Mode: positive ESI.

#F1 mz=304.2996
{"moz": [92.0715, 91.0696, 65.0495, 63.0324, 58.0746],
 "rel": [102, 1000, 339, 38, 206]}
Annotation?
Composition C21H38N+; not identified further. Much of the strong signal is not assigned to this ion. Retention time: 2.6 min.

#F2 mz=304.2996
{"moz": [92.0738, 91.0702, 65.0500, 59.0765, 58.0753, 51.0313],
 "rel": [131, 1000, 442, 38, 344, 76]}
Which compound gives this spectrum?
Composition C21H38N+; not identified further. Much of the strong signal is not assigned to this ion. Retention time: 2.6 min.

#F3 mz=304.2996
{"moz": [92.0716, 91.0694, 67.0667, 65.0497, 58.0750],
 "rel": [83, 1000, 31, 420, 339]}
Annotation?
Composition C21H38N+; not identified further. Much of the strong signal is not assigned to this ion. Retention time: 2.6 min.

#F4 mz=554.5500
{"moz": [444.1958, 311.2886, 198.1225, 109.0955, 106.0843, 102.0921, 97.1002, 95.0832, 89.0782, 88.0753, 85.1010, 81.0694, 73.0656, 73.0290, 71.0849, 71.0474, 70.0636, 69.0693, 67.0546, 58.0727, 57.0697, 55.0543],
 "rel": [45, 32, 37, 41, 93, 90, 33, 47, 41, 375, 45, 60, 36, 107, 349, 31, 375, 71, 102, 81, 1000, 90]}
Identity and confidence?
Best ion formula, uncertain: C35H72NO3+. (p = 0.88). Retention time: 2.6 min.
Assigned peaks: 85.1010 C6H13+; 81.0694 C6H9+; 73.0290 C3H5O2+; 71.0849 C5H11+; 69.0693 C5H9+; 67.0546 C5H7+; 57.0697 C4H9+; 55.0543 C4H7+

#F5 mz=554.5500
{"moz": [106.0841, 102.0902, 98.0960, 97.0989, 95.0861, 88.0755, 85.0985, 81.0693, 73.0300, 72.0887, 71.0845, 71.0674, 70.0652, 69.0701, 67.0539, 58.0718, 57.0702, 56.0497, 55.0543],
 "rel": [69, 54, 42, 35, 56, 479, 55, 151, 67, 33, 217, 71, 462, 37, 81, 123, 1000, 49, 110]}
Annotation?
Best ion formula, uncertain: C35H72NO3+. (p = 0.88). Retention time: 2.6 min.
Assigned peaks: 95.0861 C7H11+; 81.0693 C6H9+; 71.0845 C5H11+; 67.0539 C5H7+; 57.0702 C4H9+; 55.0543 C4H7+

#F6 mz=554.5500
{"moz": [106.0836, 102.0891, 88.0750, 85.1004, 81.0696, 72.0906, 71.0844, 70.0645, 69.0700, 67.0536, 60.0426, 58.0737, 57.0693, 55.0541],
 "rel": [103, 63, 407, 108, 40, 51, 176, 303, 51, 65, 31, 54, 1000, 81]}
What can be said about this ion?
Best ion formula, uncertain: C35H72NO3+. (p = 0.88). Retention time: 2.6 min.
Assigned peaks: 85.1004 C6H13+; 71.0844 C5H11+; 69.0700 C5H9+; 67.0536 C5H7+; 57.0693 C4H9+; 55.0541 C4H7+

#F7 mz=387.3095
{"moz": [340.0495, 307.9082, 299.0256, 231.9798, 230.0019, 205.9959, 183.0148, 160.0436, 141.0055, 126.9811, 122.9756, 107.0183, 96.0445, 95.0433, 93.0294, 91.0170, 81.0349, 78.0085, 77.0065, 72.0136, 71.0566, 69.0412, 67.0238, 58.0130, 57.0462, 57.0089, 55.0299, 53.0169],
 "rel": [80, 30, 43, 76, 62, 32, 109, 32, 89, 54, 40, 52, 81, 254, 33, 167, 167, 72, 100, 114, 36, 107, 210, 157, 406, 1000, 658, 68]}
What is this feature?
Best ion formula, uncertain: C22H43O5+. A better scan would help confirm this. Much of the strong signal is not assigned to this ion. Retention time: 2.7 min.

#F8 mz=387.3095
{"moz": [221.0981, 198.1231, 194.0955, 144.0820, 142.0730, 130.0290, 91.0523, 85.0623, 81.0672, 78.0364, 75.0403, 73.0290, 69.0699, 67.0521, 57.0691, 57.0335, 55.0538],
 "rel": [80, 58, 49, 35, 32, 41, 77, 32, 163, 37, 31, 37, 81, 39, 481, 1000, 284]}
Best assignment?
Best ion formula, uncertain: C22H43O5+. Retention time: 2.7 min.
Assigned peaks: 91.0523 C7H7+; 69.0699 C5H9+; 57.0691 C4H9+; 57.0335 C3H5O+; 55.0538 C4H7+

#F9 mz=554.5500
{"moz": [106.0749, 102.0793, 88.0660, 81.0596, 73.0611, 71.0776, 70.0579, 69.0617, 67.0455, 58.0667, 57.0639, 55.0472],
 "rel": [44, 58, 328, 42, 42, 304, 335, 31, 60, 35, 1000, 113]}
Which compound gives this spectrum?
Best ion formula, uncertain: C35H72NO3+. A better scan would help confirm this. Much of the strong signal is not assigned to this ion. Retention time: 2.7 min.

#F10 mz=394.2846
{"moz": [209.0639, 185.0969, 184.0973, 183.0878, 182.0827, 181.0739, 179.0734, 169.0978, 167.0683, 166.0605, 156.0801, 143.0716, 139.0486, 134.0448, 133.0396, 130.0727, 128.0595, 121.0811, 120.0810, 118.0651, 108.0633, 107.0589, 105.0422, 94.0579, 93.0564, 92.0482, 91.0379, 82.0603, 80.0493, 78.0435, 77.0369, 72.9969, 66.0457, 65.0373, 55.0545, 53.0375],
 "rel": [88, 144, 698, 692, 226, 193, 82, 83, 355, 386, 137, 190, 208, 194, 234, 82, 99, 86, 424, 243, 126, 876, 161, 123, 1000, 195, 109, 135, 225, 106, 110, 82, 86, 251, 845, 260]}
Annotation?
Fragments with one fitting formula: 120.0810 C8H10N+, 118.0651 C8H8N+, 91.0379 C3H7O3+, 55.0545 C4H7+. Retention time: 2.7 min.

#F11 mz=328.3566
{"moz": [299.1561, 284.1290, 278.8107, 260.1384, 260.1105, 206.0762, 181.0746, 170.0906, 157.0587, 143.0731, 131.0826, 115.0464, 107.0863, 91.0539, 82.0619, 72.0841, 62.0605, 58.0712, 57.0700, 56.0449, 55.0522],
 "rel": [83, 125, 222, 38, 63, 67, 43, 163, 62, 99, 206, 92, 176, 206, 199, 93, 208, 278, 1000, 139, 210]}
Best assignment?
Fragments with one fitting formula: 107.0863 C8H11+, 62.0605 C2H8NO+, 57.0700 C4H9+. Formula candidates: C21H46NO+, score 0.18. Retention time: 2.7 min.

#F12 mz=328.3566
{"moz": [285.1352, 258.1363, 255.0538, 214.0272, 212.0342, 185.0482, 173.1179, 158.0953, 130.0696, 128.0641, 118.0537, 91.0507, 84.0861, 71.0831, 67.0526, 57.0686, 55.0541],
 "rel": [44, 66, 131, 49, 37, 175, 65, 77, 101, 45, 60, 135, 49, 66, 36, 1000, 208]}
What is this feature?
Fragments with one fitting formula: 57.0686 C4H9+, 55.0541 C4H7+. Formula candidates: C21H46NO+, score 0.37. Retention time: 2.7 min.

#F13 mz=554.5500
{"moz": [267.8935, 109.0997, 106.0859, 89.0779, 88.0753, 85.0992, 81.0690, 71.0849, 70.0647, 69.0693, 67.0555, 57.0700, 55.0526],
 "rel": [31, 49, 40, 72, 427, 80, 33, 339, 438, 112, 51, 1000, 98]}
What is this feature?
Best ion formula, uncertain: C35H72NO3+. (p = 0.88). Retention time: 2.8 min.
Assigned peaks: 109.0997 C8H13+; 71.0849 C5H11+; 69.0693 C5H9+; 67.0555 C5H7+; 57.0700 C4H9+; 55.0526 C4H7+

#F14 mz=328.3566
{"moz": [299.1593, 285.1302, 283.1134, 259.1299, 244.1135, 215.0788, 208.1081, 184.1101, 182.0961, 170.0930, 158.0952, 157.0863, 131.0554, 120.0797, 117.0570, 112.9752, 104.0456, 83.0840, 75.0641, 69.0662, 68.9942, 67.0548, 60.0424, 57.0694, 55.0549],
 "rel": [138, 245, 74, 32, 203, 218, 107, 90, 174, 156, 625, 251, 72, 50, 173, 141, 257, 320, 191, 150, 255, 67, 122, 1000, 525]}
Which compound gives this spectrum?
Fragments with one fitting formula: 83.0840 C6H11+, 67.0548 C5H7+, 57.0694 C4H9+, 55.0549 C4H7+. Formula candidates: C21H46NO+, score 0.29. Retention time: 2.8 min.

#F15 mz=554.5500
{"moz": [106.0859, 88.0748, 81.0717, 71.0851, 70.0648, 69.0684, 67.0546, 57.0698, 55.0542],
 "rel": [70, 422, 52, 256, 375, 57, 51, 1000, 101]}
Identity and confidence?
Best ion formula, uncertain: C35H72NO3+. (p = 0.88). Retention time: 2.8 min.
Assigned peaks: 71.0851 C5H11+; 69.0684 C5H9+; 67.0546 C5H7+; 57.0698 C4H9+; 55.0542 C4H7+

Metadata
Organism or sample type: Antarctic bacteria
MS platform: Agilent QTOF
Preparation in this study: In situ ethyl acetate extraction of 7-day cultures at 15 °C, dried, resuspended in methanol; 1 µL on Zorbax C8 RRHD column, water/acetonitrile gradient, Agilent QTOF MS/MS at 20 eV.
Treatment: lipopolysaccharide (LPS)
Medium: ISP4
Dataset: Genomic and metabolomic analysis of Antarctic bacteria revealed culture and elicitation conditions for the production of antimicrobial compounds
